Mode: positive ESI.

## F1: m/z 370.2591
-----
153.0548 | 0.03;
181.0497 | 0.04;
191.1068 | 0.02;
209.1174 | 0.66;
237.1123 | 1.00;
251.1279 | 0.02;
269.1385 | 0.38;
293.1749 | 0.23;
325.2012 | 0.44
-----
Best ion formula, uncertain: C20H36NO5+. RT = 601 s.
Peaks:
209.1174 C12H17O3+
269.1385 C14H21O5+
293.1749 C17H25O4+ (loss of C3H11NO)
325.2012 C18H29O5+ (loss of C2H7N)

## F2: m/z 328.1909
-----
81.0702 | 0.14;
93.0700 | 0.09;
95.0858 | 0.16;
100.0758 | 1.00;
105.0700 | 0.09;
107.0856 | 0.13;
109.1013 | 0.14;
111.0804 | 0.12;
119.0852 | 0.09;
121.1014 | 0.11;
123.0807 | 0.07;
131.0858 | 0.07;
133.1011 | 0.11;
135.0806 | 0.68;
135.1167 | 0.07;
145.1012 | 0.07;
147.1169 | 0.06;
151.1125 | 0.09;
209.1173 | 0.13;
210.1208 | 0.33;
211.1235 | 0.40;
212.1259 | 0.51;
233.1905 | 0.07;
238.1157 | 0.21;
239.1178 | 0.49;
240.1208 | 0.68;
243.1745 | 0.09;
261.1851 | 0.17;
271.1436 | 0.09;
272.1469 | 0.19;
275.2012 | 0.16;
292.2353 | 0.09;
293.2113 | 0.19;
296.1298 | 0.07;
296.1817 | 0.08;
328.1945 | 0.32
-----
Composition C20H26NO3+; not identified further. RT = 601 s

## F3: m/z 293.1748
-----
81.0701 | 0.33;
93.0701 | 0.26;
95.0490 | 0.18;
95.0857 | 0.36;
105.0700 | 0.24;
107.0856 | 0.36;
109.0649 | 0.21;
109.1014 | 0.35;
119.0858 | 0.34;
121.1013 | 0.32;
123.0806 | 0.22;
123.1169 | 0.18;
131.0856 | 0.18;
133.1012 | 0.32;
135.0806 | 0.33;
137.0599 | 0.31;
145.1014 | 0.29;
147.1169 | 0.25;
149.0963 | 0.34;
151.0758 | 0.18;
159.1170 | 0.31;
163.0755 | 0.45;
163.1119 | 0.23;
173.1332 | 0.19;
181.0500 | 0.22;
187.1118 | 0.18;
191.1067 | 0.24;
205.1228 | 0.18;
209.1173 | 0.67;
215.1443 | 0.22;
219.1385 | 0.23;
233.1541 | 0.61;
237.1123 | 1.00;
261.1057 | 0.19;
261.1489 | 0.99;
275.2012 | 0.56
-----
Likely formula C17H24O4 ([M+H]+, ion C17H25O4+). RT = 602 s.
Peaks:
81.0701 C6H9+
93.0701 C7H9+
95.0490 C6H7O+
95.0857 C7H11+
105.0700 C8H9+
107.0856 C8H11+
109.0649 C7H9O+
109.1014 C8H13+
119.0858 C9H11+
121.1013 C9H13+
123.0806 C8H11O+
123.1169 C9H15+
131.0856 C10H11+
133.1012 C10H13+
135.0806 C9H11O+
137.0599 C8H9O2+
145.1014 C11H13+
147.1169 C11H15+
149.0963 C10H13O+
151.0758 C9H11O2+
159.1170 C12H15+
163.0755 C10H11O2+
163.1119 C11H15O+
173.1332 C13H17+
181.0500 C9H9O4+
187.1118 C13H15O+
191.1067 C12H15O2+
205.1228 C13H17O2+ (loss of C4H8O2)
209.1173 C12H17O3+ (loss of C5H8O)
219.1385 C14H19O2+ (loss of C3H6O2)
233.1541 C15H21O2+ (loss of C2H4O2)
237.1123 C13H17O4+ (loss of C4H8)
261.1489 C16H21O3+ (loss of CH4O)

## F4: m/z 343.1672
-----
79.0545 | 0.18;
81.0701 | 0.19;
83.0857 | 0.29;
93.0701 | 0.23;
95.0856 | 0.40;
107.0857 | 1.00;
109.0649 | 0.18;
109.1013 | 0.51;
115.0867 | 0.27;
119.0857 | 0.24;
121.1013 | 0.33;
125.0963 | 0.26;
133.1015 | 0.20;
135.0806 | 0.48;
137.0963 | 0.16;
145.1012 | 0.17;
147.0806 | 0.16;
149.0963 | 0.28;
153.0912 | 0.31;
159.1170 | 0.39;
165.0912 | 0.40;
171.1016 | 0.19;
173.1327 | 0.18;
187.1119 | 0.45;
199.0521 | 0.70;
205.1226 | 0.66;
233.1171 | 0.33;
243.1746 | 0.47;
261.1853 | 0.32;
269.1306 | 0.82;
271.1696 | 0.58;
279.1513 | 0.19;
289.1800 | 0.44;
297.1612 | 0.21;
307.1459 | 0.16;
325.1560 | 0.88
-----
Best ion formula, uncertain: C18H28ClO4+. May be an in-source fragment. RT = 602 s.
Peaks:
79.0545 C6H7+
81.0701 C6H9+
83.0857 C6H11+
93.0701 C7H9+
95.0856 C7H11+
107.0857 C8H11+
109.0649 C7H9O+
109.1013 C8H13+
119.0857 C9H11+
121.1013 C9H13+
125.0963 C8H13O+
133.1015 C10H13+
135.0806 C9H11O+
137.0963 C9H13O+
145.1012 C11H13+
147.0806 C10H11O+
149.0963 C10H13O+
153.0912 C9H13O2+
159.1170 C12H15+
165.0912 C10H13O2+
171.1016 C9H15O3+
173.1327 C13H17+
187.1119 C13H15O+
199.0521 C10H12ClO2+
205.1226 C13H17O2+
243.1746 C17H23O+ (loss of CH5ClO3)
261.1853 C17H25O2+ (loss of CH3ClO2)
269.1306 C15H22ClO2+ (loss of C3H6O2)
271.1696 C18H23O2+ (loss of H5ClO2)
279.1513 C17H24ClO+ (loss of CH2O2 + H2O)
289.1800 C18H25O3+ (loss of H3ClO)
297.1612 C17H26ClO2+ (loss of CH2O2)
307.1459 C18H24ClO2+ (loss of 2 H2O)
325.1560 C18H26ClO3+ (loss of H2O)

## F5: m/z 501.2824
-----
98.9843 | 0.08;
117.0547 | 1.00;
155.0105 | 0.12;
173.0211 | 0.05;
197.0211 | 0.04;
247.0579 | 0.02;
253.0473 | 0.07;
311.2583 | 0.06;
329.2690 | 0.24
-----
Tentatively the lipid LPG 16:0;O (C22H45O10P, [M+H]+). RT = 603 s.
Peaks:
98.9843 H4O4P+
117.0547 C5H9O3+
155.0105 C3H8O5P+
173.0211 C3H10O6P+
197.0211 C5H10O6P+
253.0473 C8H14O7P+
311.2583 C19H35O3+
329.2690 C19H37O4+

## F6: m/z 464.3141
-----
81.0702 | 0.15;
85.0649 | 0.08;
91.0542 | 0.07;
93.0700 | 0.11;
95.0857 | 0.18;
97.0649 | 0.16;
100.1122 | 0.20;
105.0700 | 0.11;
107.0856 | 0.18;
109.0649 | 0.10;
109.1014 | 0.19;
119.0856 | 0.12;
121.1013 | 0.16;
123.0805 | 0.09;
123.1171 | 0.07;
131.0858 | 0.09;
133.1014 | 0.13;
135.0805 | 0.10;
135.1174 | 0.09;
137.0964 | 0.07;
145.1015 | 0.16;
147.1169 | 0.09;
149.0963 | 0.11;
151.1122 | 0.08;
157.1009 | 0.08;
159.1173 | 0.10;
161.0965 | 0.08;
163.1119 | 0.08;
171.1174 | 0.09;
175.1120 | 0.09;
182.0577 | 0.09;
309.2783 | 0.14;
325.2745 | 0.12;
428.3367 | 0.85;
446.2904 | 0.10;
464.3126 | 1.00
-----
Mass differences fit HCl to 428.3367. Low-mass fragments fit 171.1174 C13H15+, 163.1119 C11H15O+, 159.1173 C12H15+, 157.1009 C12H13+, 151.1122 C10H15O+, 149.0963 C10H13O+, 147.1169 C11H15+, 145.1015 C11H13+, 137.0964 C9H13O+, 135.1174 C10H15+, 135.0805 C9H11O+, 133.1014 C10H13+, 131.0858 C10H11+, 123.1171 C9H15+, 123.0805 C8H11O+, 121.1013 C9H13+, 119.0856 C9H11+, 109.1014 C8H13+, 109.0649 C7H9O+, 107.0856 C8H11+, 105.0700 C8H9+, 100.1122 C6H14N+, 97.0649 C6H9O+, 95.0857 C7H11+, 93.0700 C7H9+, 91.0542 C7H7+, 85.0649 C5H9O+, 81.0702 C6H9+. RT = 604 s

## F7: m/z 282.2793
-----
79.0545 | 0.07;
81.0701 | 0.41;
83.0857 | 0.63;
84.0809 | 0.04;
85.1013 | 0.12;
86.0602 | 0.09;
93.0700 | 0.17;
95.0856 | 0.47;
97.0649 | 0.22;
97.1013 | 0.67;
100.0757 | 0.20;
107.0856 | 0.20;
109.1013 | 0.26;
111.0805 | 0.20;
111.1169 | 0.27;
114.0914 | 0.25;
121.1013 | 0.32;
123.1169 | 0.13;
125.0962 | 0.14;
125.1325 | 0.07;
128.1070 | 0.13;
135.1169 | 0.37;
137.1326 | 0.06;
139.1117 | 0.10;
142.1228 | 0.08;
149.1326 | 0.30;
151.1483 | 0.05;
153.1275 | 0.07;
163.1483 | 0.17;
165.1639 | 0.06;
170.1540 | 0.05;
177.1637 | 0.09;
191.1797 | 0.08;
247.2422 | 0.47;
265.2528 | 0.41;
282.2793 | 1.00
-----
Tentatively the lipid FA 18:1 amide (C18H35NO, [M+H]+). RT = 607 s.
Peaks:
79.0545 C6H7+
81.0701 C6H9+
83.0857 C6H11+
84.0809 C5H10N+
85.1013 C6H13+
86.0602 C4H8NO+
93.0700 C7H9+
95.0856 C7H11+
97.0649 C6H9O+
97.1013 C7H13+
100.0757 C5H10NO+
107.0856 C8H11+
109.1013 C8H13+
111.0805 C7H11O+
111.1169 C8H15+
114.0914 C6H12NO+
121.1013 C9H13+
123.1169 C9H15+
125.0962 C8H13O+
125.1325 C9H17+
128.1070 C7H14NO+
135.1169 C10H15+
137.1326 C10H17+
139.1117 C9H15O+
142.1228 C8H16NO+
149.1326 C11H17+
151.1483 C11H19+
153.1275 C10H17O+
165.1639 C12H21+
170.1540 C10H20NO+
247.2422 C18H31+ (loss of H2O + NH3)
265.2528 C18H33O+ (loss of NH3)
282.2793 C18H36NO+ (precursor)

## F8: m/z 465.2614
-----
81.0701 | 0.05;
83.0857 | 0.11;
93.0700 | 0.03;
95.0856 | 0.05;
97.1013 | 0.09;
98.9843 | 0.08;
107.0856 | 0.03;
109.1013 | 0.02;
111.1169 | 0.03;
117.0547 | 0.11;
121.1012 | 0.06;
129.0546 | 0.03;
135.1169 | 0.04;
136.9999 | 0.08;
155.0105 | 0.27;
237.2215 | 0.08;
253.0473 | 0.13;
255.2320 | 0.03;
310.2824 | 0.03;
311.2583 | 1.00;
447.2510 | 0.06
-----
Best ion formula, uncertain: C22H42O8P+. RT = 607 s.
Peaks:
81.0701 C6H9+
83.0857 C6H11+
95.0856 C7H11+
97.1013 C7H13+
98.9843 H4O4P+
117.0547 C5H9O3+
121.1012 C9H13+
135.1169 C10H15+
136.9999 C3H6O4P+
155.0105 C3H8O5P+
237.2215 C16H29O+
253.0473 C8H14O7P+
311.2583 C19H35O3+
447.2510 C22H40O7P+ (loss of H2O)

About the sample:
Source given for the study: Ocean Environmental Samples
MS platform: Q Exactive
Method: Q Exactive
Dataset: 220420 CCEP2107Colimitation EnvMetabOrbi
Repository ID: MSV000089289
